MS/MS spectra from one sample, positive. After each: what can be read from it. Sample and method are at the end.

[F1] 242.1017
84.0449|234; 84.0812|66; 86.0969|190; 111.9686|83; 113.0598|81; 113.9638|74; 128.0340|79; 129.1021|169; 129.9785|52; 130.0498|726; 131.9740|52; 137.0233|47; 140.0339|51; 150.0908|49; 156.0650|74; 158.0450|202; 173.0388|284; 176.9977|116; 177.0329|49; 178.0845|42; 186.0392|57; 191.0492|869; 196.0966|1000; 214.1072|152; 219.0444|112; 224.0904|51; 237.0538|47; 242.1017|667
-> By mass alone: 158.0450 C6H8NO4+, 140.0339 C6H6NO3+, 130.0498 C5H8NO3+, 128.0340 C5H6NO3+, 113.0598 C6H9O2+, 86.0969 C5H12N+, 84.0812 C5H10N+, 84.0449 C4H6NO+. Often a marker: 86.0969 (leucine or isoleucine immonium), 84.0449 (glutamate or glutamine fragment); isomers are possible. Elutes at 2.2 min.

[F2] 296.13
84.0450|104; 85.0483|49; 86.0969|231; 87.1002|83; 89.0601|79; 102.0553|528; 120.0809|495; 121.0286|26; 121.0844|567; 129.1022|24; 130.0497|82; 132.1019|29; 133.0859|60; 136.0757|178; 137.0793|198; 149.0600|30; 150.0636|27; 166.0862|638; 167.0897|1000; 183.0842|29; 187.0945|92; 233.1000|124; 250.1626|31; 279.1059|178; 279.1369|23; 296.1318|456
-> By mass alone: 136.0757 C8H10NO+, 133.0859 C6H13O3+, 130.0497 C5H8NO3+, 120.0809 C8H10N+, 102.0553 C4H8NO2+, 89.0601 C4H9O2+, 86.0969 C5H12N+, 84.0450 C4H6NO+. Often a marker: 136.0757 (tyrosine immonium), 120.0809 (phenylalanine immonium), 86.0969 (leucine or isoleucine immonium); isomers are possible. Elutes at 2.3 min.

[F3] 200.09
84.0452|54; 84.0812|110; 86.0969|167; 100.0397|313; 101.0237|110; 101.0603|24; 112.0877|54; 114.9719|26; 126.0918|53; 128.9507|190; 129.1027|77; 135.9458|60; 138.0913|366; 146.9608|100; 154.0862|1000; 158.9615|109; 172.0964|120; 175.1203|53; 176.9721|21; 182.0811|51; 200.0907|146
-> By mass alone: 154.0862 C8H12NO2+, 138.0913 C8H12NO+, 86.0969 C5H12N+, 84.0812 C5H10N+. Often a marker: 86.0969 (leucine or isoleucine immonium); isomers are possible. Elutes at 2.2 min.

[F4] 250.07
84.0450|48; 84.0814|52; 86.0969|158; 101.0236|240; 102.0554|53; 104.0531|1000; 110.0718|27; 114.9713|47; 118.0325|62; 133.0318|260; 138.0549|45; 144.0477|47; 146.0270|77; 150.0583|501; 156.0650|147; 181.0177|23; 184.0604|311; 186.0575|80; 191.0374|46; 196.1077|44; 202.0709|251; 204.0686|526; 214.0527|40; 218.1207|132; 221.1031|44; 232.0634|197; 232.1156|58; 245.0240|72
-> By mass alone: 102.0554 C4H8NO2+, 101.0236 C4H5O3+, 84.0814 C5H10N+. Elutes at 2.2 min.

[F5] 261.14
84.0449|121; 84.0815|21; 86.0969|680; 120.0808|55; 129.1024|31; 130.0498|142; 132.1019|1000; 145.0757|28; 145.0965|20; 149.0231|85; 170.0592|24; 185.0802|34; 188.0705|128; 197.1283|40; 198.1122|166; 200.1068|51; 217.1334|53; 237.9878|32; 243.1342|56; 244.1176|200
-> By mass alone: 120.0808 C8H10N+, 86.0969 C5H12N+, 84.0449 C4H6NO+. Often a marker: 86.0969 (leucine or isoleucine immonium); isomers are possible. Elutes at 2.3 min.

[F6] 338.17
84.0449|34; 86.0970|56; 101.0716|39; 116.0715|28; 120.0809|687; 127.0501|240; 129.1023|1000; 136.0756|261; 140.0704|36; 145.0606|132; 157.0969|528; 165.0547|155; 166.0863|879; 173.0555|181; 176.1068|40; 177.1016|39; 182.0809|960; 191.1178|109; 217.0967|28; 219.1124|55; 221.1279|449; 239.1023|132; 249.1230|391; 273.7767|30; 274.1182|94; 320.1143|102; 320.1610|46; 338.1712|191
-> By mass alone: 173.0555 C6H9N2O4+, 157.0969 C7H13N2O2+, 145.0606 C5H9N2O3+, 136.0756 C8H10NO+, 129.1023 C6H13N2O+, 127.0501 C5H7N2O2+, 120.0809 C8H10N+, 86.0970 C5H12N+. Often a marker: 136.0756 (tyrosine immonium), 120.0809 (phenylalanine immonium); isomers are possible. Elutes at 2.1 min.

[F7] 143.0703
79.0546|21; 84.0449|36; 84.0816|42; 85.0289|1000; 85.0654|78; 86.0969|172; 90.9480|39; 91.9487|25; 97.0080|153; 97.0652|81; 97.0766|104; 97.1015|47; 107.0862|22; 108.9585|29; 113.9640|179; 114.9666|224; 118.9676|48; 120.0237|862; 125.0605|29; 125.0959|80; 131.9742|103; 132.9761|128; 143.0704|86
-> By mass alone: 97.0766 C5H9N2+, 97.0652 C6H9O+, 85.0654 C5H9O+, 85.0289 C4H5O2+. Elutes at 2.2 min.

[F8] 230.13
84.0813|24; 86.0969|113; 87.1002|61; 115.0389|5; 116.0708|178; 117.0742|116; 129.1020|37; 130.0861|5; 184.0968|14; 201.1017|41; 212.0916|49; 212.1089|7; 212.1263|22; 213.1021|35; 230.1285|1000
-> By mass alone: 129.1020 C6H13N2O+, 86.0969 C5H12N+, 84.0813 C5H10N+. Often a marker: 86.0969 (leucine or isoleucine immonium); isomers are possible. Elutes at 2.2 min.

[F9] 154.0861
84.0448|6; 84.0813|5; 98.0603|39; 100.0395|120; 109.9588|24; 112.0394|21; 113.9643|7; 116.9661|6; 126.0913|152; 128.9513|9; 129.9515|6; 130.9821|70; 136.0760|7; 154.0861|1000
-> By mass alone: 126.0913 C7H12NO+, 112.0394 C5H6NO2+, 100.0395 C4H6NO2+, 98.0603 C5H8NO+. Elutes at 2.2 min.

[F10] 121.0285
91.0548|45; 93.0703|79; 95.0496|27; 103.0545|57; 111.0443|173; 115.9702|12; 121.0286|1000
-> No annotation. Elutes at 2.3 min.

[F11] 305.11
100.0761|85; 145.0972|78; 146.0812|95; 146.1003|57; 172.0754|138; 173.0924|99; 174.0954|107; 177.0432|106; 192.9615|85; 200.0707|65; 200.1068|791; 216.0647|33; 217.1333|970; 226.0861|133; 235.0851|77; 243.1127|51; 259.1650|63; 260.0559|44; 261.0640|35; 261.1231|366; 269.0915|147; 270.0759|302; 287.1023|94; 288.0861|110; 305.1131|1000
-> By mass alone: 173.0924 C7H13N2O3+, 146.0812 C6H12NO3+, 145.0972 C6H13N2O2+, 100.0761 C5H10NO+. Elutes at 2.0 min.

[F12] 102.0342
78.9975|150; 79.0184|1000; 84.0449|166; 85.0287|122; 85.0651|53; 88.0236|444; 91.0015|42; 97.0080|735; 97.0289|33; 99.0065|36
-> Unknown. Elutes at 2.1 min.

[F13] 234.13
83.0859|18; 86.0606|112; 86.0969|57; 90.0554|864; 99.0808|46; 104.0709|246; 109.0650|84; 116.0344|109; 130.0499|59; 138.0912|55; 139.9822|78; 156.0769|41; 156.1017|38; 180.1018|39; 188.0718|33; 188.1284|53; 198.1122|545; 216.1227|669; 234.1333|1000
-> No annotation. Elutes at 2.2 min.

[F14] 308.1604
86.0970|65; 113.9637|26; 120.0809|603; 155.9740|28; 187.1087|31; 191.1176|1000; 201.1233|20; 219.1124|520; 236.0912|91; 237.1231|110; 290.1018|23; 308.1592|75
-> By mass alone: 120.0809 C8H10N+, 86.0970 C5H12N+. Often a marker: 120.0809 (phenylalanine immonium); isomers are possible. Elutes at 2.1 min.

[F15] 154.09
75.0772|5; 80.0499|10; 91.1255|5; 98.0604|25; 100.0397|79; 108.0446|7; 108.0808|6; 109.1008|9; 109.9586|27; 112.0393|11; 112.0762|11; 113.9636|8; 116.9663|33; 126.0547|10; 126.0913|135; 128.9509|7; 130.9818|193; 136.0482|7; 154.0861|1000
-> No confident match or formula. Elutes at 2.1 min.

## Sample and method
Organism or sample type: Homo sapiens
Mass spectrometer: Q Exactive
Method: Q Exactive
Material: feces
Dataset: AMG SeedGrant
Keywords: fecal, American gut, uk gut
